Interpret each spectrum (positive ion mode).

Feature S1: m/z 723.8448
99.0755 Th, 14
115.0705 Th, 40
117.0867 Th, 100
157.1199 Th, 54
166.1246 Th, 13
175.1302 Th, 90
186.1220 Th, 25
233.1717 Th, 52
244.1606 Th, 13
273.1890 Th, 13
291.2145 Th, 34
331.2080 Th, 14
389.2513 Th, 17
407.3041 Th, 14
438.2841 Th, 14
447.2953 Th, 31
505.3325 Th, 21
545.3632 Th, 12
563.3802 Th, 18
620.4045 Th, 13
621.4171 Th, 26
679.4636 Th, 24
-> No annotation. RT = 10.1 min

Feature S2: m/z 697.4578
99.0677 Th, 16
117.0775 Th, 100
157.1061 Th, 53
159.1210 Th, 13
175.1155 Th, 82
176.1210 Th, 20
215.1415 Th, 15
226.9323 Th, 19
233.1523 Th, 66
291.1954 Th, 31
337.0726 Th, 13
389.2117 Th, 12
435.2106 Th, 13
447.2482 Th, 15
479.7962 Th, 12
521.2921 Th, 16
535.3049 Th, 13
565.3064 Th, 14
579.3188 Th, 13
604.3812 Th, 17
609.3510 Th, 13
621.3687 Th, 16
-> Small ions: 157.1061 C6H13N4O+. RT = 10.5 min

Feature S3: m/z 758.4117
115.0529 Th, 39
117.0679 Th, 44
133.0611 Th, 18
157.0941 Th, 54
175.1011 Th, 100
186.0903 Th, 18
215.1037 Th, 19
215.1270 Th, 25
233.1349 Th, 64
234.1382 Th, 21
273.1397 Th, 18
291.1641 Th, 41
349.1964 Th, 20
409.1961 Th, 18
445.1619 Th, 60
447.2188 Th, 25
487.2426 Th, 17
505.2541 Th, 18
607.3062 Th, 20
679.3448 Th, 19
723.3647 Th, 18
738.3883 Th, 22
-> Small ions: 117.0679 C9H9+, 115.0529 C9H7+. RT = 10.6 min

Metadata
Source: Mus musculus
MS platform: maXis
Sample metadata: strain: C57BL/6NHsd; material: feces
Dataset: Letrozole Treated Mice Fecal Metabolome
